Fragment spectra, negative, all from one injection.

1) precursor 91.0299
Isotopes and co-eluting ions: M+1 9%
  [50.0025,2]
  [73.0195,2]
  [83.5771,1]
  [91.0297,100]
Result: The ion is C5H3N2-. A better scan would help confirm this. Retention time: 11.4 min. Energy setting: 30.

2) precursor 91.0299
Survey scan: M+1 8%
  [50.0025,2] <C3N- (C2H3N lost)>
  [64.0180,2] <C4H2N- (HCN lost)>
  [73.0196,2]
  [89.0143,2]
  [91.0296,100] <C5H3N2- precursor>
Result: Tentative composition C5H3N2-. Retention time: 9.6 min. Energy setting: 30.
Ranked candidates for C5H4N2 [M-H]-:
Pyrrole-2-carbonitrile, N#Cc1ccc[nH]1, p=26%
pent-2-enedinitrile, N#CC=CCC#N, p=6%
1H-pyrrole-3-carbonitrile, N#Cc1cc[nH]c1, p=5%
something else, p=63%

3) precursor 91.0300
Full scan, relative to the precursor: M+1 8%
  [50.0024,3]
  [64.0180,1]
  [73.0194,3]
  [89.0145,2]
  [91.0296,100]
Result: The ion is C5H3N2-. A better scan would help confirm this. Retention time: 10.8 min. Energy setting: 30.

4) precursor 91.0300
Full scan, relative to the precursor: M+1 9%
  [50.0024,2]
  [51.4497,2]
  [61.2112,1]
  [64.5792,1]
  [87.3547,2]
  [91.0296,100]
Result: The ion is C5H3N2-. A better scan would help confirm this. Retention time: 12.0 min. Energy setting: 30.

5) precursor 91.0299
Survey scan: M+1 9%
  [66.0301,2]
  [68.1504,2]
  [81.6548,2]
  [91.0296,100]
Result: Tentative composition C5H3N2-. A better scan would help confirm this. Retention time: 12.3 min. Energy setting: 30.

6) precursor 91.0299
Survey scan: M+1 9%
  [50.0024,1] <C3N- (C2H3N lost)>
  [64.0181,1] <C4H2N- (HCN lost)>
  [73.0194,2]
  [91.0296,100] <C5H3N2- precursor>
Result: Ion C5H3N2-, likely [M-H]- of C5H4N2; structure open. A better scan would help confirm this. Retention time: 9.1 min. Energy setting: 30.
Ranked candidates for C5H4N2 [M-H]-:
Pyrrole-2-carbonitrile, N#Cc1ccc[nH]1, p=31%
1H-pyrrole-3-carbonitrile, N#Cc1cc[nH]c1, p=5%
pent-2-enedinitrile, N#CC=CCC#N, p=3%
something else, p=61%

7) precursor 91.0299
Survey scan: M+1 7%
  [50.0024,3] <C3N- (C2H3N lost)>
  [61.9953,1]
  [64.0181,1] <C4H2N- (HCN lost)>
  [73.0193,2]
  [89.0144,2]
  [91.0296,100] <C5H3N2- precursor>
Result: Ion C5H3N2-, likely [M-H]- of C5H4N2; structure open. A better scan would help confirm this. Retention time: 5.4 min. Energy setting: 30.
Ranked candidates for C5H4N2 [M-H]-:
Pyrrole-2-carbonitrile, N#Cc1ccc[nH]1, p=21%
1H-pyrrole-3-carbonitrile, N#Cc1cc[nH]c1, p=9%
something else, p=70%

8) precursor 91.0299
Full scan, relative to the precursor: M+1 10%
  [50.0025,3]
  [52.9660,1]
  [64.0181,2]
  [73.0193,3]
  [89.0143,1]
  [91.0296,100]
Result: The ion is C5H3N2-. A better scan would help confirm this. Retention time: 7.7 min. Energy setting: 30.

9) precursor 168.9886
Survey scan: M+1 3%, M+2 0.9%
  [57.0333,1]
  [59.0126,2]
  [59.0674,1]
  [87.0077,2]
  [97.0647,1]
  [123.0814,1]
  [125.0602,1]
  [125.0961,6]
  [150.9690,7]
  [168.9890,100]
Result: Likely inorganic or metal-containing ion. A better scan would help confirm this. Retention time: 10.9 min. Energy setting: 30.

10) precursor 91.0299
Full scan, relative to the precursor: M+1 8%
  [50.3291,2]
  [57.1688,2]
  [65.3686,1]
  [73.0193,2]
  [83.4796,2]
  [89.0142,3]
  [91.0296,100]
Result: Tentative composition C5H3N2-. A better scan would help confirm this. Retention time: 12.5 min. Energy setting: 30.

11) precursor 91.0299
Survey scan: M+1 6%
  [50.0023,3] <C3N- (C2H3N lost)>
  [52.0772,2]
  [64.0182,2] <C4H2N- (HCN lost)>
  [73.0195,3]
  [91.0296,100] <C5H3N2- precursor>
Result: Ion C5H3N2-, likely [M-H]- of C5H4N2; structure open. A better scan would help confirm this. Retention time: 11.7 min. Energy setting: 30.
Ranked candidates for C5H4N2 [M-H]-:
Pyrrole-2-carbonitrile, N#Cc1ccc[nH]1, p=31%
1H-pyrrole-3-carbonitrile, N#Cc1cc[nH]c1, p=5%
pent-2-enedinitrile, N#CC=CCC#N, p=3%
something else, p=61%

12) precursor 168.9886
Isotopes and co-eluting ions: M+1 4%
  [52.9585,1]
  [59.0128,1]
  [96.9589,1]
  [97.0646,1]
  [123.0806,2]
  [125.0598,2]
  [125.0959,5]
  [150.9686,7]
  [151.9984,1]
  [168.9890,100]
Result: Likely inorganic or metal-containing ion. A better scan would help confirm this. Retention time: 10.2 min. Energy setting: 30.

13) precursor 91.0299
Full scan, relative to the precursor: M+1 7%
  [50.0024,3] <C3N- (C2H3N lost)>
  [61.6329,2]
  [64.0181,2] <C4H2N- (HCN lost)>
  [91.0296,100] <C5H3N2- precursor>
Result: Ion C5H3N2-, likely [M-H]- of C5H4N2; structure open. Retention time: 11.9 min. Energy setting: 30.
Ranked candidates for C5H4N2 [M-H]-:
Pyrrole-2-carbonitrile, N#Cc1ccc[nH]1, p=18%
1H-pyrrole-3-carbonitrile, N#Cc1cc[nH]c1, p=6%
pent-2-enedinitrile, N#CC=CCC#N, p=3%
something else, p=73%

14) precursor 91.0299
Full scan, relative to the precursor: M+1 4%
  [50.0025,2] <C3N- (C2H3N lost)>
  [64.0181,2] <C4H2N- (HCN lost)>
  [73.0194,2]
  [91.0296,100] <C5H3N2- precursor>
Result: Ion C5H3N2-, likely [M-H]- of C5H4N2; structure open. A better scan would help confirm this. Retention time: 12.8 min. Energy setting: 30.
Ranked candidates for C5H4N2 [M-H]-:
Pyrrole-2-carbonitrile, N#Cc1ccc[nH]1, p=31%
1H-pyrrole-3-carbonitrile, N#Cc1cc[nH]c1, p=5%
pent-2-enedinitrile, N#CC=CCC#N, p=3%
something else, p=61%

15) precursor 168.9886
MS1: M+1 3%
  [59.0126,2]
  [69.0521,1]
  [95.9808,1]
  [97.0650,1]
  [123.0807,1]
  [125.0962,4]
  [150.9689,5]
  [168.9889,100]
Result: Likely inorganic or metal-containing ion. A better scan would help confirm this. Retention time: 9.7 min. Energy setting: 30.

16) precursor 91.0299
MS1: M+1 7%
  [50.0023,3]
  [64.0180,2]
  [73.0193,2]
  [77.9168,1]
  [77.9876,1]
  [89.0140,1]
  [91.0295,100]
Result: Tentative composition C5H3N2-. Retention time: 7.3 min. Energy setting: 30.

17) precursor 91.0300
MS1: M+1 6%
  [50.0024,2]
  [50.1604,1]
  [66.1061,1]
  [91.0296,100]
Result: The ion is C5H3N2-. A better scan would help confirm this. Retention time: 8.4 min. Energy setting: 30.

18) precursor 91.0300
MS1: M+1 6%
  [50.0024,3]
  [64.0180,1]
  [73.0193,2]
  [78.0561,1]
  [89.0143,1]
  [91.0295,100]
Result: Tentative composition C5H3N2-. Retention time: 6.4 min. Energy setting: 30.

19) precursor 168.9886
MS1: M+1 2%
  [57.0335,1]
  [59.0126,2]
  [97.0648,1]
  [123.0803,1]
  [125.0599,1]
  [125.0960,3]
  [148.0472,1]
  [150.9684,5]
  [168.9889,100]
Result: Likely inorganic or metal-containing ion. A better scan would help confirm this. Retention time: 12.9 min. Energy setting: 30.

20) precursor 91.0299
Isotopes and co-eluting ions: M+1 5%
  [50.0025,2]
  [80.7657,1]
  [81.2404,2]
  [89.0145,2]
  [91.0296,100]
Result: Ion C5H3N2-, likely [M-H]- of C5H4N2; structure open. Retention time: 12.6 min. Energy setting: 30.

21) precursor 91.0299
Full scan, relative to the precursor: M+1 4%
  [50.0025,4] <C3N- (C2H3N lost)>
  [64.0178,1] <C4H2N- (HCN lost)>
  [64.9858,1]
  [73.0192,2]
  [91.0296,100] <C5H3N2- precursor>
Result: Ion C5H3N2-, likely [M-H]- of C5H4N2; structure open. A better scan would help confirm this. Retention time: 8.5 min. Energy setting: 30.
Ranked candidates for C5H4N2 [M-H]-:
Pyrrole-2-carbonitrile, N#Cc1ccc[nH]1, p=31%
1H-pyrrole-3-carbonitrile, N#Cc1cc[nH]c1, p=5%
pent-2-enedinitrile, N#CC=CCC#N, p=3%
something else, p=61%

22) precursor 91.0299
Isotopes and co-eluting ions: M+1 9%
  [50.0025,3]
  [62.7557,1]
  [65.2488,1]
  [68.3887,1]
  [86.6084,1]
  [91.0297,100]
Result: The ion is C5H3N2-. A better scan would help confirm this. Retention time: 12.7 min. Energy setting: 30.

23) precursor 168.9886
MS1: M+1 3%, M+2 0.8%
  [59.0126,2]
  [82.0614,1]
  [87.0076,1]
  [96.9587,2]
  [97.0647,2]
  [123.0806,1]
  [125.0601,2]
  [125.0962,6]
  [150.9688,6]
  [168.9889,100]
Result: Likely inorganic or metal-containing ion. A better scan would help confirm this. Retention time: 11.3 min. Energy setting: 30.

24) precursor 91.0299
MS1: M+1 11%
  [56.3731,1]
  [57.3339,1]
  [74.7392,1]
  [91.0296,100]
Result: Tentative composition C5H3N2-. A better scan would help confirm this. Retention time: 12.1 min. Energy setting: 30.

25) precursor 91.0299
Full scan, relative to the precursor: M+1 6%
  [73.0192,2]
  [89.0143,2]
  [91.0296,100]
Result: Tentative composition C5H3N2-. A better scan would help confirm this. Retention time: 10.3 min. Energy setting: 30.

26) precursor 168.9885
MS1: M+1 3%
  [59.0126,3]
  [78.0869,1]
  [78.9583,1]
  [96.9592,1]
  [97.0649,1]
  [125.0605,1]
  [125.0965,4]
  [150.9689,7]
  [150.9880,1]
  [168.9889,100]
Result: Likely inorganic or metal-containing ion. A better scan would help confirm this. Retention time: 9.2 min. Energy setting: 30.

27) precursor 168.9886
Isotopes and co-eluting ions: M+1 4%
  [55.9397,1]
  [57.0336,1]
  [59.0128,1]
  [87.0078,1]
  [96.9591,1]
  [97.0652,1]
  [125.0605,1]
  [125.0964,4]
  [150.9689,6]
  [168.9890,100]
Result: Likely inorganic or metal-containing ion. A better scan would help confirm this. Retention time: 11.8 min. Energy setting: 30.

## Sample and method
Organism or sample type: Homo sapiens
Acquired on: Thermo Q Exactive Plus Orbitrap
Genotype: wild type
Method: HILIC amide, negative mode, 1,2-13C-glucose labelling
Strain: H441
Treatment: KEAP1 inhibitor
Material: cultured cells
This injection: cell type: WT
Title: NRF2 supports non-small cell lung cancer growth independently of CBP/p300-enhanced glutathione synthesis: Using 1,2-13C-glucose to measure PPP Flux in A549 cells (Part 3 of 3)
